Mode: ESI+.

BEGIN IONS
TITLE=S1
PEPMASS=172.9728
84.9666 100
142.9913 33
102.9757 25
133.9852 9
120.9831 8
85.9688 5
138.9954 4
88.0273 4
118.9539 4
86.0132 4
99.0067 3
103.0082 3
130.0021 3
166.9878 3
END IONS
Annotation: Likely inorganic or metal-containing ion. Estimated probability 0.80. Retention time: 2.1 min.

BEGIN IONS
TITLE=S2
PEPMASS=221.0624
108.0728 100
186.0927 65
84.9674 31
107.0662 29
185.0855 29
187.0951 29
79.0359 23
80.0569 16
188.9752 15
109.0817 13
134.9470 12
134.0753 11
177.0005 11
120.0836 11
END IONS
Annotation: Best ion formula, uncertain: C9H15Cl2N2+. A better scan would help confirm this. Some main peaks are unassigned, so the spectrum may be mixed. Retention time: 2.1 min.

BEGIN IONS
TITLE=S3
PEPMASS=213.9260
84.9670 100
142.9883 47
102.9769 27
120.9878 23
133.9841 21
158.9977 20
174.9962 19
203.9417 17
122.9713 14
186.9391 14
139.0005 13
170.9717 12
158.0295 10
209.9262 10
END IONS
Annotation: Likely inorganic or metal-containing ion. A better scan would help confirm this. Estimated probability 0.78. Retention time: 2.1 min.

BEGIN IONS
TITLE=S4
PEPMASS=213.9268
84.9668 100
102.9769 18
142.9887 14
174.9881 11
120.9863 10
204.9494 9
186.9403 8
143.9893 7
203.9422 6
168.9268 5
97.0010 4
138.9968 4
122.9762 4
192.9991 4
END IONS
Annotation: Likely inorganic or metal-containing ion. Estimated probability 0.80. Retention time: 2.0 min.

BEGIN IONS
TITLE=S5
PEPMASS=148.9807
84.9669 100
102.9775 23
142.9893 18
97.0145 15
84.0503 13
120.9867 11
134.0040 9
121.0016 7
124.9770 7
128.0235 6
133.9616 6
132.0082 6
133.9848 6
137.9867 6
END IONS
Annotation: Likely inorganic or metal-containing ion. A better scan would help confirm this. Estimated probability 0.78. Retention time: 2.1 min.

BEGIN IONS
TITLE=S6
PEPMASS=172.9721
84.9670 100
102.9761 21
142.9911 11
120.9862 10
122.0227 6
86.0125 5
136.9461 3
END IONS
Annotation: Likely inorganic or metal-containing ion. Estimated probability 0.80. Retention time: 2.1 min.

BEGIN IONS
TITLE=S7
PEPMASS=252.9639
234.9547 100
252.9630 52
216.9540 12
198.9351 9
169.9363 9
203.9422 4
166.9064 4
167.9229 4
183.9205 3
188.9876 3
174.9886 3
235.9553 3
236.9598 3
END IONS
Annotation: Likely inorganic or metal-containing ion. A better scan would help confirm this. Estimated probability 0.78. Retention time: 2.1 min.

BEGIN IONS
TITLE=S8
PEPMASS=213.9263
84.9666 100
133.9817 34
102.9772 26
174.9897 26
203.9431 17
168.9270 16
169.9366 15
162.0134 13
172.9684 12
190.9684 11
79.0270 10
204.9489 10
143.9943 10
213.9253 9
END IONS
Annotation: Likely inorganic or metal-containing ion. A better scan would help confirm this. Estimated probability 0.78. Retention time: 2.1 min.

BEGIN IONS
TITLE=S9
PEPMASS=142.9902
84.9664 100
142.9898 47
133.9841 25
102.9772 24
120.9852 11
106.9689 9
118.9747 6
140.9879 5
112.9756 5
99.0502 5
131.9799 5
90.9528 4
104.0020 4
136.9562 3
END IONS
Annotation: Likely inorganic or metal-containing ion. Estimated probability 0.80. Retention time: 2.1 min.

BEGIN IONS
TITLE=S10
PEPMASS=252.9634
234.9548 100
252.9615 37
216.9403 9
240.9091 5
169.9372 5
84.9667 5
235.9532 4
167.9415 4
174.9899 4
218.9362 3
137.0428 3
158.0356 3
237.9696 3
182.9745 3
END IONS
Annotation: Likely inorganic or metal-containing ion. A better scan would help confirm this. Estimated probability 0.78. Retention time: 2.1 min.

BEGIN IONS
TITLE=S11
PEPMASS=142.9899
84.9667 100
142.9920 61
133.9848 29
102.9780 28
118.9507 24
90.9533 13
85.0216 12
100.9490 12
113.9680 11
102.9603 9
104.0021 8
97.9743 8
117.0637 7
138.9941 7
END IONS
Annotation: Likely inorganic or metal-containing ion. Estimated probability 0.80. Retention time: 2.1 min.

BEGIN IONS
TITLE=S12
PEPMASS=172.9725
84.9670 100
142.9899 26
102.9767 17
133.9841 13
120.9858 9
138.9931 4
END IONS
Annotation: Likely inorganic or metal-containing ion. Estimated probability 0.80. Retention time: 2.1 min.

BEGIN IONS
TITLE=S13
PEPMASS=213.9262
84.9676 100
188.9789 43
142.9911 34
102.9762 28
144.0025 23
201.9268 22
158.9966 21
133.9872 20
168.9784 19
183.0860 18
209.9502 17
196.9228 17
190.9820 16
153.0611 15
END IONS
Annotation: Likely inorganic or metal-containing ion. A better scan would help confirm this. Estimated probability 0.78. Retention time: 2.1 min.

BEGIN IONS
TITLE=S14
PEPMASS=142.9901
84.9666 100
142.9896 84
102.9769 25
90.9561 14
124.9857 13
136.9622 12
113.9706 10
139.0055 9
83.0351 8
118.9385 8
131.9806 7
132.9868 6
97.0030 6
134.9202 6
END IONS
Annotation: Likely inorganic or metal-containing ion. Estimated probability 0.80. Retention time: 2.1 min.

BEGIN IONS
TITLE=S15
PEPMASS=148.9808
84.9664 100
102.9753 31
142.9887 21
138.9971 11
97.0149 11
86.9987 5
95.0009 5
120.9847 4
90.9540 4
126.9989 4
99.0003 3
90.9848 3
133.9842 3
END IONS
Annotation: Likely inorganic or metal-containing ion. A better scan would help confirm this. Estimated probability 0.78. Retention time: 2.1 min.

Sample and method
Mass spectrometer: impact
Method: aqueous extract, LC-MS positive
Run type: pooled QC
Study: Leishmania major ear infection Apr 2017
Tags: cutaneous leishmaniasis, ear
